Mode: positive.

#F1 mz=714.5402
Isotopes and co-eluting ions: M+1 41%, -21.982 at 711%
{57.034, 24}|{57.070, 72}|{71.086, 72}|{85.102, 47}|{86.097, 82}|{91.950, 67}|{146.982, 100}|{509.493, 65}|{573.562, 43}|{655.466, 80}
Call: Best ion formula, uncertain: C38H78NNaO7P+. The call may need more than this one scan. Retention 10.0 min. Collision energy 27.5.
Peak formulas, by exact mass: m/z 57.034 C3H5O+; m/z 57.070 C4H9+; m/z 71.086 C5H11+; m/z 85.102 C6H13+; m/z 86.097 C5H12N+; m/z 146.982 C2H5NaO4P+; m/z 509.493 C33H65O3+; m/z 573.562 C37H74NaO2+; m/z 655.466 C35H69NaO7P+

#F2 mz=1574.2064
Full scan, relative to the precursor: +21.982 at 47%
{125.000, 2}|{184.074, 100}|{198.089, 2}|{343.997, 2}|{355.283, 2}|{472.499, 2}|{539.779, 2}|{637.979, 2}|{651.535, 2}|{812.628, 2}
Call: Likely the lipid PC 35:0 (C43H86NO8P, [2M+Na]+). This ion alone may not settle the call. Retention 12.6 min. Collision energy 27.5.

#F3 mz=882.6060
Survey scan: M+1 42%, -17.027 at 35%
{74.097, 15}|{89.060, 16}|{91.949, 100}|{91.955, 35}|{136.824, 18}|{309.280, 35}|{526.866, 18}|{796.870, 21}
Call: By mass alone: 89.060 C4H9O2+, 74.097 C4H12N+. Possible markers: 89.060 (polyethylene glycol unit). Retention 11.4 min. Collision energy 27.5.

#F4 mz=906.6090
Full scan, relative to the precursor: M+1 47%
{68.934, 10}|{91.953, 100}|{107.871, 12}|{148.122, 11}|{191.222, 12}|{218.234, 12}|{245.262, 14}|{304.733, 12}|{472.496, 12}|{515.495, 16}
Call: Best ion formula, uncertain: C47H89NO13P+. This ion alone may not settle the call. Much of the strong signal is not assigned to this ion. Retention 10.5 min. Collision energy 27.5.

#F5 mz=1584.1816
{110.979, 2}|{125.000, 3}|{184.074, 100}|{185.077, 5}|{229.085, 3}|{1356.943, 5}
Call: Likely the lipid PC O-38:6 (C46H82NO7P, [2M+H]+). This ion alone may not settle the call. Retention 10.6 min. Collision energy 27.5.
Peak formulas, by exact mass: m/z 184.074 C5H15NO4P+; m/z 1356.943 C78H136NO13P2+

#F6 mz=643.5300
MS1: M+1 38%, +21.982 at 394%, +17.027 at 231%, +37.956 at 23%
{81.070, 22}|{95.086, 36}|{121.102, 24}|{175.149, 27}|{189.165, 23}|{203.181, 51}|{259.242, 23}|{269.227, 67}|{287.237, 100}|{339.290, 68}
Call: Best ion formula, uncertain: C41H71O5+. This ion alone may not settle the call. Retention 12.3 min. Collision energy 27.5.
Peak formulas, by exact mass: m/z 81.070 C6H9+; m/z 95.086 C7H11+; m/z 121.102 C9H13+; m/z 175.149 C13H19+; m/z 189.165 C14H21+; m/z 203.181 C15H23+; m/z 259.242 C19H31+; m/z 269.227 C20H29+; m/z 287.237 C20H31O+; m/z 339.290 C21H39O3+

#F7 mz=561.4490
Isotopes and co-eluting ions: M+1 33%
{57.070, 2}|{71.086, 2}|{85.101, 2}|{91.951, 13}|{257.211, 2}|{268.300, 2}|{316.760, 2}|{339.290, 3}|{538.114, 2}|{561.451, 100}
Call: By mass alone: 85.101 C6H13+, 71.086 C5H11+, 57.070 C4H9+. Retention 10.1 min. Collision energy 27.5.

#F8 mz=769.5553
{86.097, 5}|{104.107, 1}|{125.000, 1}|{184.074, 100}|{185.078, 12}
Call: Tentatively the lipid PC 34:5 (C42H74NO8P, [M+NH4]+). A better scan would help confirm this. The spectrum may be mixed. Retention 10.0 min. Collision energy 27.5.
Peak formulas, by exact mass: m/z 86.097 C5H12N+; m/z 184.074 C5H15NO4P+

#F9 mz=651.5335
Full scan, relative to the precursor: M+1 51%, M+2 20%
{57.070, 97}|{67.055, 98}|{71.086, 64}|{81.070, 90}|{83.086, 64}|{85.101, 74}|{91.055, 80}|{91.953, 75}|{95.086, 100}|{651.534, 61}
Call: Best ion formula, uncertain: C43H71O4+. Retention 10.2 min. Collision energy 27.5.
Peak formulas, by exact mass: m/z 57.070 C4H9+; m/z 67.055 C5H7+; m/z 71.086 C5H11+; m/z 81.070 C6H9+; m/z 83.086 C6H11+; m/z 85.101 C6H13+; m/z 91.055 C7H7+; m/z 95.086 C7H11+; m/z 651.534 C43H71O4+ (precursor)

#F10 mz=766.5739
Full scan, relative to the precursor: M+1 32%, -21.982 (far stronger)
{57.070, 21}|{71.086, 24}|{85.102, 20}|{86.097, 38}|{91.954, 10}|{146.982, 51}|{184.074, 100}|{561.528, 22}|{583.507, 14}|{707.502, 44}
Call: Best ion formula, uncertain: C44H81NO7P+. Class: Glycerophospholipids. Retention 10.4 min. Collision energy 27.5.
Peak formulas, by exact mass: m/z 57.070 C4H9+; m/z 71.086 C5H11+; m/z 85.102 C6H13+; m/z 86.097 C5H12N+; m/z 184.074 C5H15NO4P+; m/z 561.528 C37H69O3+; m/z 707.502 C41H72O7P+

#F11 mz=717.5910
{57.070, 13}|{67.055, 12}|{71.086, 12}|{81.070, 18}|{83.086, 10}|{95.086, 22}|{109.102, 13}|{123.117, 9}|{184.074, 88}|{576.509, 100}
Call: Composition C40H82N2O6P+; not identified further. Class: Sphingolipids. The spectrum may be mixed. Retention 9.5 min. Collision energy 27.5.
Peak formulas, by exact mass: m/z 57.070 C4H9+; m/z 67.055 C5H7+; m/z 71.086 C5H11+; m/z 81.070 C6H9+; m/z 83.086 C6H11+; m/z 95.086 C7H11+; m/z 109.102 C8H13+; m/z 123.117 C9H15+; m/z 184.074 C5H15NO4P+

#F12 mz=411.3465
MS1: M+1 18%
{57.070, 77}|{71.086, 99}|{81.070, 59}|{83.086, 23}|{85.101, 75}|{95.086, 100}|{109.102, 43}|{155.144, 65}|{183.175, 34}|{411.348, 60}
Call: Best ion formula, uncertain: C25H47O4+. Retention 12.5 min. Collision energy 27.5.
Peak formulas, by exact mass: m/z 57.070 C4H9+; m/z 71.086 C5H11+; m/z 81.070 C6H9+; m/z 83.086 C6H11+; m/z 85.101 C6H13+; m/z 95.086 C7H11+; m/z 109.102 C8H13+; m/z 155.144 C10H19O+; m/z 183.175 C12H23O+; m/z 411.348 C25H47O4+ (precursor)

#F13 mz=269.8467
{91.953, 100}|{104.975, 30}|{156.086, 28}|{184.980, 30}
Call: Likely inorganic or metal-containing ion. The spectrum may be mixed. Retention 11.2 min. Collision energy 27.5.

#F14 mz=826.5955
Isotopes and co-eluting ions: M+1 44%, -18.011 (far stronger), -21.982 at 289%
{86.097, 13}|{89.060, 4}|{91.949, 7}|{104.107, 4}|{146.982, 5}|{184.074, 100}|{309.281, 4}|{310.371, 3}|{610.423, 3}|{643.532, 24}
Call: Tentatively the lipid PC 38:4;O (C46H84NO9P, [M+H]+). The call may need more than this one scan. Retention 9.8 min. Collision energy 27.5.
Peak formulas, by exact mass: m/z 86.097 C5H12N+; m/z 184.074 C5H15NO4P+; m/z 643.532 C41H71O5+

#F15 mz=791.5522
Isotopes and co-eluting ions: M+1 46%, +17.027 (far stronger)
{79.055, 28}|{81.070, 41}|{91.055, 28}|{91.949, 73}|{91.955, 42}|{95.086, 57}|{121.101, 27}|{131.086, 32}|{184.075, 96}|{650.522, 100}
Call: By mass alone: 131.086 C10H11+, 95.086 C7H11+, 91.055 C7H7+, 81.070 C6H9+, 79.055 C6H7+. Possible markers: 91.055 (benzyl or tropylium). Retention 8.9 min. Collision energy 27.5.

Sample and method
Source: Mus musculus
Acquired on: Thermo Q Exactive Orbitrap
Material: blood plasma
Medium: linoleic acid-enriched diet
Treatment: vehicle
Run details: diet: LA; chromatography: Reversed phase; Thermo Acclaim C30 (150 x 2.1mm,3um); sample source: Plasma
Title: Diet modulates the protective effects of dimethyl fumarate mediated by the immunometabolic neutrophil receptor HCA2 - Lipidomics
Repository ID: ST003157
